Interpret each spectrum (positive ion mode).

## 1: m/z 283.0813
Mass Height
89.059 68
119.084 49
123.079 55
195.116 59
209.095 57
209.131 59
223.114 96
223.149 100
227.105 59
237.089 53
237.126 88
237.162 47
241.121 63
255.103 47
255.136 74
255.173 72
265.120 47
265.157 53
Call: Ion formula C13H15O7+; adduct and structure open. This scan alone may not settle the call. RT 12.7 min.

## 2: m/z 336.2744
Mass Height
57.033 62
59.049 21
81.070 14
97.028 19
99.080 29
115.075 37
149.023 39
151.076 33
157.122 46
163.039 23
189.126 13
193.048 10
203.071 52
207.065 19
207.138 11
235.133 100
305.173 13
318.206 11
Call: C17H38NO5+; most likely C17H34O5 as [M+NH4]+. No structure assigned. RT 11.7 min.

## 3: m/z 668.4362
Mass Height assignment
88.039 100 C3H6NO2+
107.085 27 C8H11+
109.101 19 C8H13+
111.080 35 C7H11O+
119.085 27 C9H11+
121.101 53 C9H13+
133.101 21 C10H13+
135.117 24 C10H15+
137.096 24 C9H13O+
153.091 21 C9H13O2+
155.107 49 C9H15O2+
161.097 19 C11H13O+
167.107 21 C10H15O2+
175.148 24 C13H19+
211.132 22
280.190 44 C16H26NO3+
298.201 98 C16H28NO4+
668.435 22 C36H62NO10+ (precursor)
Call: Ion formula probably C36H62NO10+. Confidence 0.85. RT 12.5 min.

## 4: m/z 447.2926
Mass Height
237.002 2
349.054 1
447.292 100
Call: Ion formula C21H44NaO8+; adduct and structure open. This ion alone may not settle the call. RT 11.8 min.

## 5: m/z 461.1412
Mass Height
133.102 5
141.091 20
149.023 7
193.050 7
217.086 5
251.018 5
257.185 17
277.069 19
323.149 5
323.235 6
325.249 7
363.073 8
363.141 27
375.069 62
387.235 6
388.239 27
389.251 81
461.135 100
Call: Low-mass fragments fit 141.091 C8H13O2+, 133.102 C10H13+. RT 12.1 min.

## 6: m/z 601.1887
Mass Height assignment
109.028 5 C6H5O2+
149.023 9 C8H5O3+
153.054 6 C8H9O3+
189.054 4 C11H9O3+
193.049 18 C10H9O4+
207.064 4 C11H11O4+
207.100 4
251.092 4 C13H15O5+
347.107 5
386.826 3
513.134 11
601.188 100 C28H34NaO13+ (precursor)
Call: Ion formula probably C28H34NaO13+. Confidence 0.69. RT 12.2 min.
Chance of each structure for C28H34O13 [M+Na]+: O=C(OCCOCCO)c1ccc(C(=O)OCCOCCOC(=O)c2ccc(C(=O)OCCOCCO)cc2)cc1 (in silico): 0.09; O=C(OCCOCCO)c1ccccc1C(=O)OCCOCCOC(=O)c1ccccc1C(=O)OCCOCCO: 0.05; something else: 0.86

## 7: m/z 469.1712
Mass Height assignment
59.049 11 C3H7O+
99.007 30 C4H3O3+
107.085 12 C8H11+
121.064 8 C8H9O+
133.101 8 C10H13+
135.080 11 C9H11O+
145.100 9 C11H13+
149.023 85 C8H5O3+
157.050 31 C7H9O4+
189.055 29 C11H9O3+
193.049 85 C10H9O4+
207.065 38 C11H11O4+
233.080 13 C13H13O4+
255.086 38 C12H15O6+
295.118 43 C15H19O6+
331.206 11
387.236 100
407.132 9 C20H23O9+ (loss of C2H6O2)
Call: C22H29O11+; most likely C22H28O11 as [M+H]+. No structure assigned. Confidence 0.81. RT 11.9 min.

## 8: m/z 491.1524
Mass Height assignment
129.052 13 C4H10NaO3+
149.023 14 C8H5O3+
193.050 12 C10H9O4+
227.053 100 C8H12NaO6+
228.056 4
277.067 4 C12H14NaO6+
281.102 11 C14H17O6+
325.126 25 C14H22NaO7+
341.064 4
375.071 4
375.140 5
385.091 4 C20H17O8+
393.113 3
393.151 7 C18H26NaO8+ (loss of C4H2O3)
429.119 4
429.283 4
491.151 36 C22H28NaO11+ (precursor)
Call: C22H28NaO11+; most likely C22H28O11 as [M+Na]+. No structure assigned. This scan alone may not settle the call. Confidence 0.90. RT 11.8 min.

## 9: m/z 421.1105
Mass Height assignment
69.070 2 C5H9+
81.070 1 C6H9+
117.054 1 C5H9O3+
123.080 1 C8H11O+
149.023 15 C8H5O3+
191.033 2 C10H7O4+
193.049 14 C10H9O4+
207.066 4 C11H11O4+
217.086 3 C13H13O3+
227.107 1 C15H15O2+
235.059 2 C12H11O5+
255.085 2
259.012 1
261.111 2 C15H17O4+
305.063 11 C13H14NaO7+
306.065 2
323.148 1
421.110 100 C18H22NaO10+ (precursor)
Call: C18H22NaO10+; most likely C18H22O10 as [M+Na]+. No structure assigned. This ion alone may not settle the call. Confidence 0.88. RT 12.7 min.

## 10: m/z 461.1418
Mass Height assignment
69.070 5 C5H9+
122.071 3
129.051 3 C4H10NaO3+
141.091 8 C8H13O2+
149.023 25 C8H5O3+
171.005 11
197.042 4 C7H10NaO5+
207.064 4 C9H12NaO4+
227.053 19 C8H12NaO6+
229.046 4
235.096 25 C13H15O4+
257.078 53 C13H14NaO4+
257.186 6
363.144 4 C19H23O7+ (loss of C2H3NaO3)
373.090 4 C17H18NaO8+ (loss of C4H8O2)
389.250 19
429.179 3
461.139 100 C21H26NaO10+ (precursor)
Call: C21H26NaO10+; most likely C21H26O10 as [M+Na]+. No structure assigned. Confidence 0.84. RT 12.3 min.

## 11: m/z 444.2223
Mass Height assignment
145.101 3
149.023 100 C8H5O3+
150.027 29
189.055 21 C11H9O3+
190.057 9
190.224 3
193.049 16 C10H9O4+
194.051 6
207.064 3
233.080 4 C13H13O4+
234.082 3
323.112 3
341.066 17
342.070 20
386.093 5
426.334 4
Call: C21H34NO9+; most likely C21H30O9 as [M+NH4]+. No structure assigned. Confidence 0.83. RT 12.4 min.

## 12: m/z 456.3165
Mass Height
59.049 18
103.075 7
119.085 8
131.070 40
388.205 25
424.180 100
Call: Ion formula C21H46NO9+; adduct and structure open. This scan alone may not settle the call. Much of the strong signal is not assigned to this ion. RT 11.9 min.

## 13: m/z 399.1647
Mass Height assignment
59.049 42 C3H7O+
117.054 21 C5H9O3+
117.091 4 C6H13O2+
149.023 93 C8H5O3+
163.039 100 C9H7O3+
164.042 3
189.054 32 C11H9O3+
193.049 33 C10H9O4+
207.065 64 C11H11O4+
283.081 36 C13H15O7+
323.112 24 C16H19O7+ (loss of C3H8O2)
323.148 14 C17H23O6+ (loss of C2H4O3)
Call: Ion formula probably C19H27O9+. Confidence 0.75. RT 12.5 min.

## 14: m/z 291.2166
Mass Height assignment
57.033 100 C3H5O+
59.049 35 C3H7O+
69.070 4
75.044 5 C3H7O2+
81.070 17 C6H9+
97.065 10 C6H9O+
99.080 18 C6H11O+
115.075 27 C6H11O2+
117.091 4 C6H13O2+
157.122 15 C9H17O2+
171.117 3
203.107 4
217.123 4
231.101 7
231.138 6
245.117 3
245.154 5
273.150 4
Call: Tentatively C=CCOCC(C)OCC(C)OCC(C)OCC(C)O or a related isomer (C15H30O5, [M+H]+). Confidence 0.51. RT 11.8 min.
Chance of each structure for C15H30O5 [M+H]+: C=CCOCC(C)OCC(C)OCC(C)OCC(C)O: 0.40; 2-[2-[2-(2-prop-2-enoxypropoxy)propoxy]propoxy]propan-1-ol, C=CCOC(C)COC(C)COC(C)COC(C)CO: 0.18; something else: 0.42

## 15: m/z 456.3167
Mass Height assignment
59.049 38 C3H7O+
103.075 13 C5H11O2+
117.091 6 C6H13O2+
119.084 4
131.070 85 C6H11O3+
136.111 3
388.203 28
424.180 100
Call: C21H46NO9+; most likely C21H42O9 as [M+NH4]+. No structure assigned. Confidence 0.95. RT 11.7 min.
Chance of each structure for C21H42O9 [M+NH4]+: CC(O)COC(C)COC(C)COC(C)COC(C)COC(C)COC(C)C(=O)O (in silico): 0.14; CC(O)COC(C)COC(C)COC(C)COC(C)COC(C)COCCC(=O)O: 0.05; something else: 0.81

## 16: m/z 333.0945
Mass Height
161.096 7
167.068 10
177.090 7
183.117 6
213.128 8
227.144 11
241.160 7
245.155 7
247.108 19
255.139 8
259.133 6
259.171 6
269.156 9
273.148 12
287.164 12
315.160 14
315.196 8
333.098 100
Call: Probably not a sample metabolite as such: calcium adduct ion, CaC15H21N2O2S+. Confidence 0.51. RT 12.1 min.

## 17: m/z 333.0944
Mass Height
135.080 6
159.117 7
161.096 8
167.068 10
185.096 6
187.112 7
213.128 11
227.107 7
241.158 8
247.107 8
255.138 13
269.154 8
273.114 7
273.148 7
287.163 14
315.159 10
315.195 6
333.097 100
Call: Probably not a sample metabolite as such: calcium adduct ion, CaC15H21N2O2S+. Confidence 0.51. RT 12.0 min.

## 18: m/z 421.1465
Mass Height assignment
149.023 16 C8H5O3+
189.055 4 C11H9O3+
193.049 5 C10H9O4+
207.065 5 C11H11O4+
255.120 5 C11H20NaO5+
255.156 3
305.063 75 C13H14NaO7+
305.098 6
306.067 11
421.147 100 C19H26NaO9+ (precursor)
Call: C19H26NaO9+; most likely C19H26O9 as [M+Na]+. No structure assigned. Confidence 0.75. RT 12.6 min.

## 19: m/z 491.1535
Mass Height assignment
129.052 13 C4H10NaO3+
149.023 43 C8H5O3+
193.050 44 C10H9O4+
227.053 100 C8H12NaO6+
228.056 7
277.068 3
281.102 29 C14H17O6+
325.126 31 C14H22NaO7+
326.130 4
341.066 15
359.076 6
375.068 6 C16H16NaO9+
385.092 14 C20H17O8+
393.114 12 C17H22NaO9+ (loss of C5H6O2)
393.152 9 C18H26NaO8+ (loss of C4H2O3)
429.116 11
429.284 8
491.151 42 C22H28NaO11+ (precursor)
Call: C22H28NaO11+; most likely C22H28O11 as [M+Na]+. No structure assigned. This scan alone may not settle the call. Confidence 0.71. RT 11.8 min.

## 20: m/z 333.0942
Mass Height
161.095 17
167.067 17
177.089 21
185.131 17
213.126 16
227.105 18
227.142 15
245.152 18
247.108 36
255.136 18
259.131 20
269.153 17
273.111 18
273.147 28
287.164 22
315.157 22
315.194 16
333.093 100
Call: Probably not a sample metabolite as such: calcium adduct ion, CaC15H21N2O2S+. Confidence 0.51. RT 12.2 min.

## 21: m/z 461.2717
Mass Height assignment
389.251 100 C18H38NaO7+ (loss of C3H4O2)
390.255 16
461.272 55 C21H42NaO9+ (precursor)
Call: C21H42NaO9+; most likely C21H42O9 as [M+Na]+. No structure assigned. Confidence 0.78. RT 11.7 min.
Chance of each structure for C21H42O9 [M+Na]+: CC(O)COC(C)COC(C)COC(C)COC(C)COC(C)COCCC(=O)O: 0.24; CC(O)COC(C)COC(C)COC(C)COC(C)COC(C)COC(C)C(=O)O (in silico): 0.11; something else: 0.65

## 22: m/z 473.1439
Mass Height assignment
133.028 4 C8H5O2+
149.023 100 C8H5O3+
175.039 16 C10H7O3+
193.049 68 C10H9O4+
219.065 5 C12H11O4+
263.091 3
341.065 70 C18H13O7+
343.080 3
353.120 3
359.076 50 C18H15O8+
385.092 96 C20H17O8+ (loss of C4H8O2)
386.096 4
413.142 4
429.118 43 C22H21O9+ (loss of C2H4O)
473.140 16 C24H25O10+ (precursor)
Call: Tentatively O=C1OCCOCCOC(=O)c2cccc(c2)C(=O)OCCOCCOC(=O)c2cccc1c2 or a related isomer (C24H24O10, [M+H]+). Confidence 0.52. RT 11.8 min.
Chance of each structure for C24H24O10 [M+H]+: O=C1OCCOCCOC(=O)c2ccc(cc2)C(=O)OCCOCCOC(=O)c2ccc1cc2: 0.30; O=C1OCCOCCOC(=O)c2cccc(c2)C(=O)OCCOCCOC(=O)c2cccc1c2: 0.10; O=C1OCCOCCOC(=O)c2ccccc2C(=O)OCCOCCOC(=O)c2ccccc21: 0.05; something else: 0.55

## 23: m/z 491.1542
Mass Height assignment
129.052 4
149.023 99 C8H5O3+
175.039 3
193.050 100 C10H9O4+
227.053 30
255.085 4
281.102 70 C14H17O6+
325.125 7
341.066 37 C18H13O7+
359.076 14 C18H15O8+
385.092 37 C20H17O8+
429.118 25 C22H21O9+ (loss of C2H6O2)
473.144 9 C24H25O10+ (loss of H2O)
Call: Tentatively O=C(OCCO)c1ccc(C(=O)OCCOC(=O)c2ccc(C(=O)OCCOCCO)cc2)cc1 or a related isomer (C24H26O11, [M+H]+). Likely class: Carboxylic acids and derivatives. Confidence 0.52. RT 11.9 min.
Chance of each structure for C24H26O11 [M+H]+: O=C(OCCO)c1ccc(C(=O)OCCOC(=O)c2ccc(C(=O)OCCOCCO)cc2)cc1: 0.24; something else: 0.76

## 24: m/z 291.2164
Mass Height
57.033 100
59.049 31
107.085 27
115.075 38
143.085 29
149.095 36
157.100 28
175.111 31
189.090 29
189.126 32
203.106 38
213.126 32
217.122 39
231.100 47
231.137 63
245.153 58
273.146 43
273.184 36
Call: Ion formula probably C15H31O5+. RT 12.1 min.

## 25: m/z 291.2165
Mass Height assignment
57.033 100 C3H5O+
59.049 34 C3H7O+
75.044 7 C3H7O2+
81.070 21 C6H9+
97.065 12 C6H9O+
99.080 22 C6H11O+
115.075 32 C6H11O2+
117.091 5 C6H13O2+
157.122 17 C9H17O2+
203.106 3
231.101 5
231.138 4
245.153 4
Call: Tentatively C=CCOCC(C)OCC(C)OCC(C)OCC(C)O or a related isomer (C15H30O5, [M+H]+). Confidence 0.51. RT 11.8 min.
Chance of each structure for C15H30O5 [M+H]+: C=CCOCC(C)OCC(C)OCC(C)OCC(C)O: 0.40; 2-[2-[2-(2-prop-2-enoxypropoxy)propoxy]propoxy]propan-1-ol, C=CCOC(C)COC(C)COC(C)COC(C)CO: 0.18; something else: 0.42

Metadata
Source given for the study: environmental samples
Instrument: Q Exactive
Preparation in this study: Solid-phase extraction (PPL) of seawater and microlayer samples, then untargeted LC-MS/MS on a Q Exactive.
Sample: extract: solid-phase extraction (PPL); setting: seaspray mesocosm; material: dissolved organic matter
Project: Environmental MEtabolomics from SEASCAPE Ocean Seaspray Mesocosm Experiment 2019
